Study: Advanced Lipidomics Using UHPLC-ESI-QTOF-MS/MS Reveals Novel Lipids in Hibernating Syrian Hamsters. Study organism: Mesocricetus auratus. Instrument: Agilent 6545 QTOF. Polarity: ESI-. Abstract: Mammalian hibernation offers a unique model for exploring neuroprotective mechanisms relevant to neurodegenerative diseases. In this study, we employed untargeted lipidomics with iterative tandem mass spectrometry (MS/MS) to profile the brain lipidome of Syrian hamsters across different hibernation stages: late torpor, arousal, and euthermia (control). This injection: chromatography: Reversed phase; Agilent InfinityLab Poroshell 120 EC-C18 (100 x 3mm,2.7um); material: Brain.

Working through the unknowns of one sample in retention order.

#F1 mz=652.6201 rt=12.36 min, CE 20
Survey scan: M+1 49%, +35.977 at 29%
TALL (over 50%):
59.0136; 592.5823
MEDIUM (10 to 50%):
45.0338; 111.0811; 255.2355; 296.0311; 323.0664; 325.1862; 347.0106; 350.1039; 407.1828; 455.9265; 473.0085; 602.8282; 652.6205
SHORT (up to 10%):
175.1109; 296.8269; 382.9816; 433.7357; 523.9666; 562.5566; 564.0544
Small ions: 59.0136 C2H3O2-, 45.0338 C2H5O-. Ranked ion formulas (unconfirmed): C41H82NO4- (50% of fragment height). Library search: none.

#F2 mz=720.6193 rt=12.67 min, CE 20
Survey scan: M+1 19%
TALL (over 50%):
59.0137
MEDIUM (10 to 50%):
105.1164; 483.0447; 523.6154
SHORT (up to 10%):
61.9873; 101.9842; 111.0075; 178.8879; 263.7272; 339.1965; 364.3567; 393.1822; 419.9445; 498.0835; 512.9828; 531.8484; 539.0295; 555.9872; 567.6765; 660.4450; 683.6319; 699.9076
Small ions: 59.0137 C2H3O2-. Ranked ion formulas (unconfirmed): C44H82NO6- (38% of fragment height). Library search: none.

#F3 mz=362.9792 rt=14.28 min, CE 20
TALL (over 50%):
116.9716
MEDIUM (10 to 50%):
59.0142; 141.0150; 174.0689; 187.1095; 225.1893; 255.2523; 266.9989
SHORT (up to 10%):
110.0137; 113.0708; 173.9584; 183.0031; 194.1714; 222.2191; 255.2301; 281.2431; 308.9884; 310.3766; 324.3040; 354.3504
Small ions: 59.0142 C2H3O2-. Ranked ion formulas (unconfirmed): C14H8ClN4O2S2- (55% of fragment height). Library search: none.
